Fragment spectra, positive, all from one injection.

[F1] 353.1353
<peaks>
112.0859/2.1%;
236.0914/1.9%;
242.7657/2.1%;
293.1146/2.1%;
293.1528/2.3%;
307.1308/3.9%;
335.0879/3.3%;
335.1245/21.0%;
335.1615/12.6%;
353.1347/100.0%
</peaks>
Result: Likely metal adduct ion. Retention 157 s.

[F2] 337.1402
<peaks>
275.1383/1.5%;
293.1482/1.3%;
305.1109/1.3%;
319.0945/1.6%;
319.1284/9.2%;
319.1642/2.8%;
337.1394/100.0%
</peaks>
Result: Best ion formula, uncertain: C16H21N2O6+. A better scan would help confirm this. Retention 158 s.
Peak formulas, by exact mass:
275.1383 C15H19N2O3+ (CH2O3 lost)
293.1482 C15H21N2O4+ (CO2 lost)
305.1109 C15H17N2O5+ (CH4O lost)
319.1284 C16H19N2O5+ (H2O lost)
337.1394 precursor

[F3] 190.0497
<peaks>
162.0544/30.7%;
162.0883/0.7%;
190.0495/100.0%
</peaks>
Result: [M+H]+ of C10H7NO3; best candidate, uncertain: Kynurenic acid, O=C(O)c1cc(=O)c2ccccc2[nH]1. Retention 160 s.
Structure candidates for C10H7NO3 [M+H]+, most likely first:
Kynurenic acid, O=C(O)c1cc(=O)c2ccccc2[nH]1 (0.61)
8-hydroxy-2-quinolinecarboxylic acid, O=C(O)c1ccc2cccc(O)c2n1 (0.05)
something else (0.34)
Peak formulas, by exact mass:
162.0544 C9H8NO2+ (CO lost)
190.0495 precursor

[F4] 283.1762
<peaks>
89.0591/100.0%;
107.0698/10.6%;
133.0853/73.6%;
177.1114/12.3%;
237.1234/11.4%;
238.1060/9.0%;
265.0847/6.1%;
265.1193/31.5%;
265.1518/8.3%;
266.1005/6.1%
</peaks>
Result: Small ions: 133.0853 C6H13O3+, 107.0698 C4H11O3+, 89.0591 C4H9O2+. No formula scored well. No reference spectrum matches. Retention 162 s.

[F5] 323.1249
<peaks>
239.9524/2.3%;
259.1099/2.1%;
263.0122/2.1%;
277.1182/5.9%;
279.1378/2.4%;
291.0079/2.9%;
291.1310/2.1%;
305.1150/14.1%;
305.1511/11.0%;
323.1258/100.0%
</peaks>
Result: Best ion formula, uncertain: C15H19N2O6+. A better scan would help confirm this. Retention 162 s.

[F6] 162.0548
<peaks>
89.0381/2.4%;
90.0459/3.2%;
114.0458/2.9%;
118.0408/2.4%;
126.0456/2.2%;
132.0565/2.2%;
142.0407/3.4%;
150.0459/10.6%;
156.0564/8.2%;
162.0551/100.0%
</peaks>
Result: Composition C9H8NO2+; not identified further. Retention 164 s.

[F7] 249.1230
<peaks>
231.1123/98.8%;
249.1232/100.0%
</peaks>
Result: Ion C13H17N2O3+, likely [M+H]+ of C13H16N2O3; structure open. Retention 166 s.
Peak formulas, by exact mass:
231.1123 C13H15N2O2+ (H2O lost)
249.1232 precursor

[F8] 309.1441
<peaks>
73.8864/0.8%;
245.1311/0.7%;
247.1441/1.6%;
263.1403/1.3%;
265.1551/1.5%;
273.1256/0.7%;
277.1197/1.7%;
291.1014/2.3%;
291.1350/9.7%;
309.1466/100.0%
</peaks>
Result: Formula candidates: C13H26O6P+ 0.43; C18H22NaO3+ 0.09. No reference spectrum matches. Retention 167 s.

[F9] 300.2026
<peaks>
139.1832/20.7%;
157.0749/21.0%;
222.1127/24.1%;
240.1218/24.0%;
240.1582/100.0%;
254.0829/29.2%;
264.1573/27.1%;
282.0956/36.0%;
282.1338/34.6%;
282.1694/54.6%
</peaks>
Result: Best ion formula, uncertain: C12H30NO7+. A better scan would help confirm this. Retention 170 s.

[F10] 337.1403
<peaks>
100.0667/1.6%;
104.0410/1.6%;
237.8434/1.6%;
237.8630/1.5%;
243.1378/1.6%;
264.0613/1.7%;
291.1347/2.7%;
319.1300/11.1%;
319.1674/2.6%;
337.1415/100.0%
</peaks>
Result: Neutral losses: H2O to 319.1300, CH2O2 to 291.1347. Formula candidates: C14H26O7P+ 0.14; C19H22NaO4+ 0.11. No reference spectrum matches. Retention 171 s.

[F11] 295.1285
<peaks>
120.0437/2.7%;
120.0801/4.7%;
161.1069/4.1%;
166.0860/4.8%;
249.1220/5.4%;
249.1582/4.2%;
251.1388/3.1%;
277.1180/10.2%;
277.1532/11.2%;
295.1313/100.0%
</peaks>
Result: Best ion formula, uncertain: C14H19N2O5+. Retention 173 s.
Structure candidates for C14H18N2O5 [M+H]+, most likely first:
CC(=O)NC(CO)C(=O)NC(Cc1ccccc1)C(=O)O (0.17)
something else (0.83)
Peak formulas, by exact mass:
120.0437 C7H6NO+ (C7H13NO4 lost)
120.0801 C8H10N+ (C6H9NO5 lost)
161.1069 C10H13N2+ (C4H6O5 lost)
166.0860 C9H12NO2+ (C5H7NO3 lost)
249.1220 C13H17N2O3+ (CH2O2 lost)
251.1388 C13H19N2O3+ (CO2 lost)
277.1180 C14H17N2O4+ (H2O lost)

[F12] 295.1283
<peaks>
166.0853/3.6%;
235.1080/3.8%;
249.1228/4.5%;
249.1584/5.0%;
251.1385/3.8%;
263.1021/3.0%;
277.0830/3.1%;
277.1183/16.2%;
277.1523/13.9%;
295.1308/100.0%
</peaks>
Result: Best ion formula, uncertain: C14H19N2O5+. Retention 174 s.

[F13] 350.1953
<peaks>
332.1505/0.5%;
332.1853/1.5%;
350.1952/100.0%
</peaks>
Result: Composition C19H28NO5+; not identified further. A better scan would help confirm this. Retention 175 s.
Peak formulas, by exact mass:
332.1853 C19H26NO4+ (H2O lost)
350.1952 precursor

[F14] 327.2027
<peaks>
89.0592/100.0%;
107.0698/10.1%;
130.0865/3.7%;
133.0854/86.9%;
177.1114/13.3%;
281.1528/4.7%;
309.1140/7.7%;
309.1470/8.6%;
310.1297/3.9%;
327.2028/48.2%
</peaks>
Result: Likely heptaethylene glycol, OCCOCCOCCOCCOCCOCCOCCO (C14H30O8, [M+H]+). Likely class: Organooxygen compounds. Retention 179 s.
Structure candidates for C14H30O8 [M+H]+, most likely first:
heptaethylene glycol, OCCOCCOCCOCCOCCOCCOCCO (0.86)
something else (0.14)
Peak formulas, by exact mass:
89.0592 C4H9O2+ from *CCOCCO
107.0698 C4H11O3+ from *OCCOCCO
133.0854 C6H13O3+ from *CCOCCOCCO
177.1114 C8H17O4+ from *CCOCCOCCOCCO
327.2028 precursor

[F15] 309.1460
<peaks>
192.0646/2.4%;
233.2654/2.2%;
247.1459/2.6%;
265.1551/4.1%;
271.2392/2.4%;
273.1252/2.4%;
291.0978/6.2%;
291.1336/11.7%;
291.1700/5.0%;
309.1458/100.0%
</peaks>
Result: Neutral losses: H2O to 291.1336, 2 H2O to 273.1252, CO2 to 265.1551. No formula scored well. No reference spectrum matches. Retention 180 s.

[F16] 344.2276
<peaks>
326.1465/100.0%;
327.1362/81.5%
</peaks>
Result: Composition C14H34NO8+; not identified further. A better scan would help confirm this. Retention 180 s.

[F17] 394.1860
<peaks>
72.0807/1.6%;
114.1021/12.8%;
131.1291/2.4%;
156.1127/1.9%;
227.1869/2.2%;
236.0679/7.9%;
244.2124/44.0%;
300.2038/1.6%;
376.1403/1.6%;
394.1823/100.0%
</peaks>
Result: Small ions: 131.1291 C5H15N4+, 114.1021 C5H12N3+. No formula scored well. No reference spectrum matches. Retention 181 s.

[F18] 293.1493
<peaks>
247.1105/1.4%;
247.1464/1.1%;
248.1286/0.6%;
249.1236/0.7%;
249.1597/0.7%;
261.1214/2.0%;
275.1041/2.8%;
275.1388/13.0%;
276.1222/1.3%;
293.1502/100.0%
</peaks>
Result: Neutral losses: H2O to 275.1388, CH4O to 261.1214. Formula candidates: C15H21N2O4+ 0.95. Top candidate: [M+H]+ of C15H20N2O4. If C15H21N2O4+: main product ions: 276.1222 C15H18NO4+, 275.1388 C15H19N2O3+, 261.1214 C14H17N2O3+, 249.1597 C14H21N2O2+. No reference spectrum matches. Retention 183 s.

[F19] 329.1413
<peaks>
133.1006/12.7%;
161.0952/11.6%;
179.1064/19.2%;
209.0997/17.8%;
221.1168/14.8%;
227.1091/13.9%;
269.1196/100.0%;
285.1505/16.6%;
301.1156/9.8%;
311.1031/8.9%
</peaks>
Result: Neutral losses: CO2 to 285.1505, C2H4O2 to 269.1196. Small ions: 133.1006 C10H13+. Formula candidates: C16H25O5S+ 0.23. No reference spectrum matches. Retention 191 s.

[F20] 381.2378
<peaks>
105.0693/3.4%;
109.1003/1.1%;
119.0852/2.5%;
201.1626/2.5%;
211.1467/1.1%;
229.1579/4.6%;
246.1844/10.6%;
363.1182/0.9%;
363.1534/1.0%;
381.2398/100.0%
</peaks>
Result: Formula candidates: C20H33N2O5+ 0.81. Top candidate: [M+H]+ of C20H32N2O5. If C20H33N2O5+: main product ions: 246.1844 C16H24NO+, 229.1579 C16H21O+, 201.1626 C15H21+, 119.0852 C9H11+, 109.1003 C8H13+, 105.0693 C8H9+. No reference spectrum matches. Retention 191 s.

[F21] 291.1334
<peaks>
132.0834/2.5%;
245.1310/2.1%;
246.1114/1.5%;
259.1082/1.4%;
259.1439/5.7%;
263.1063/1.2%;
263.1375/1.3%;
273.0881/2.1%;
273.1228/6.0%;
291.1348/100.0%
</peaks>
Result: Neutral losses: H2O to 273.1228, CO to 263.1375, CH3NO to 246.1114. No formula scored well. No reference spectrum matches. Retention 202 s.

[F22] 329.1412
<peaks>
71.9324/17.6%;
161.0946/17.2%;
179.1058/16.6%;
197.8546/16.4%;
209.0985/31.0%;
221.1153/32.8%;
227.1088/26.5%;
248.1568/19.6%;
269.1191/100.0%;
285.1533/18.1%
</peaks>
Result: Neutral losses: C2H4O2 to 269.1191. Formula candidates: C16H25O5S+ 0.12. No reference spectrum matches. Retention 203 s.

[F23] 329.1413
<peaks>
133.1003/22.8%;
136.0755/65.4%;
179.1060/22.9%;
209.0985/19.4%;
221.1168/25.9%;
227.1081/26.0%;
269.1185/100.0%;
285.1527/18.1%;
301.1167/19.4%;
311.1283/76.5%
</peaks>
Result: Neutral losses: C2H4O2 to 269.1185. Small ions: 136.0755 C8H10NO+, 133.1003 C10H13+. No formula scored well. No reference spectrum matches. Retention 206 s.

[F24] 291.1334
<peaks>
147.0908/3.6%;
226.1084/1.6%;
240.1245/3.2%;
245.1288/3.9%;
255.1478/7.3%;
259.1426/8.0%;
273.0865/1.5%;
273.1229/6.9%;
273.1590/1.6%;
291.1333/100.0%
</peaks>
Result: Composition C15H19N2O4+; not identified further. Retention 209 s.

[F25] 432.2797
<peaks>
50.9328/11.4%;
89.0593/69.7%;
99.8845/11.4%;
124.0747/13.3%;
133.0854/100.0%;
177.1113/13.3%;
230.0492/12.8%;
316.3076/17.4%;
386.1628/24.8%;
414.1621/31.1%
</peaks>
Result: Likely Nonaethylene glycol, OCCOCCOCCOCCOCCOCCOCCOCCOCCO (C18H38O10, [M+NH4]+). Likely class: Organooxygen compounds. A better scan would help confirm this. Retention 210 s.
Structure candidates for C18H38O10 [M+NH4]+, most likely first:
Nonaethylene glycol, OCCOCCOCCOCCOCCOCCOCCOCCOCCO (0.72)
something else (0.28)
Peak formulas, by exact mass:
89.0593 C4H9O2+ from *CCOCCO
133.0854 C6H13O3+ from *CCOCCOCCO
177.1113 C8H17O4+ from *CCOCCOCCOCCO
230.0492 C5H12NO9+

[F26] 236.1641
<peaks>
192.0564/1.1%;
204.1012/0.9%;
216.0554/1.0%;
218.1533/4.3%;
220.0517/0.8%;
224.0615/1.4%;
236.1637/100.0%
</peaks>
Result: Composition C14H22NO2+; not identified further. A better scan would help confirm this. Retention 213 s.

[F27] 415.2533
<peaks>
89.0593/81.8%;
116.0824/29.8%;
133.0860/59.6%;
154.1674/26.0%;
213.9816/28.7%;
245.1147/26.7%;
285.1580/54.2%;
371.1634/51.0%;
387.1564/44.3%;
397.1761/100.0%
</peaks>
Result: Best ion formula, uncertain: C18H39O10+. Retention 217 s.

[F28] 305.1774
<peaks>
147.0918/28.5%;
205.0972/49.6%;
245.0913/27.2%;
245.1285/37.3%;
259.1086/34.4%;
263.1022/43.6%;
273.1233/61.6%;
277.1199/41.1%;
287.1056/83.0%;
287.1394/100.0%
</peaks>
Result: No formula scored well. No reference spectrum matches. Retention 219 s.

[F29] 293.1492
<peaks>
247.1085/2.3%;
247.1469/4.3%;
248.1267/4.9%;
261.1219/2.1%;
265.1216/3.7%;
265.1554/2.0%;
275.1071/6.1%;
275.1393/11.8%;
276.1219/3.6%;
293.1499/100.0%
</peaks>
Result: Ion C15H21N2O4+, likely [M+H]+ of C15H20N2O4; structure open. Retention 233 s.

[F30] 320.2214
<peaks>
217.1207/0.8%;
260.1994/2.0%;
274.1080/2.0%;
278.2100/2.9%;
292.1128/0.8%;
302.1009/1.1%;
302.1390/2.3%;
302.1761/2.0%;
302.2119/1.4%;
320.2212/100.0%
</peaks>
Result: Ion C19H30NO3+, likely [M+H]+ of C19H29NO3; structure open. Retention 245 s.

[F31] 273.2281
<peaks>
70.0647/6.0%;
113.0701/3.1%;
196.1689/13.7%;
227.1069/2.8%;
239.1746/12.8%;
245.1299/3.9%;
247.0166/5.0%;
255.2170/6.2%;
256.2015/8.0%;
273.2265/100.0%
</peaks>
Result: Composition C13H29N4O2+; not identified further. Retention 266 s.

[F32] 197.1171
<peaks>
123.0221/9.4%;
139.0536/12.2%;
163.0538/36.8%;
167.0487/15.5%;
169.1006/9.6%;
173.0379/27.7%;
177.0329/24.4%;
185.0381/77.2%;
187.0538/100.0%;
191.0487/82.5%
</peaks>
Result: Best ion formula, uncertain: C11H17O3+. This spectrum alone may not be enough to confirm it. Retention 268 s.

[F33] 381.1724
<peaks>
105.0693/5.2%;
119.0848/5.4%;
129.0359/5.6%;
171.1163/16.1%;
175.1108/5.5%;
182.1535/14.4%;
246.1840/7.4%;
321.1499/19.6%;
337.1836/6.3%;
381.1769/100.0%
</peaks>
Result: Neutral losses: C2H4O2 to 321.1499. Small ions: 171.1163 C13H15+, 119.0848 C9H11+, 105.0693 C8H9+. No formula scored well. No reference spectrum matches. Retention 304 s.

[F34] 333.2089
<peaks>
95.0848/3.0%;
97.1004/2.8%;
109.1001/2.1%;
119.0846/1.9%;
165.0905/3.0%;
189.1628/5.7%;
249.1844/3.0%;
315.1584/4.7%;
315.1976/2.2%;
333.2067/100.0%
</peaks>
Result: Neutral losses: H2O to 315.1976. Small ions: 119.0846 C9H11+, 109.1001 C8H13+, 97.1004 C7H13+, 95.0848 C7H11+. No formula scored well. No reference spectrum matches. Retention 311 s.

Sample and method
Source given for the study: environmental samples
Acquired on: LTQ Orbitrap Elite
Study design: Marine dissolved organic matter was collected from a pier over a diel cycle in 2022 and profiled by non-targeted LC-MS/MS in positive mode.
Extract: PPL solid-phase extraction
Method: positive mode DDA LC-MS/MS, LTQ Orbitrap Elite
Setting: coastal pier, diel sampling
Material: seawater dissolved organic matter
Dataset: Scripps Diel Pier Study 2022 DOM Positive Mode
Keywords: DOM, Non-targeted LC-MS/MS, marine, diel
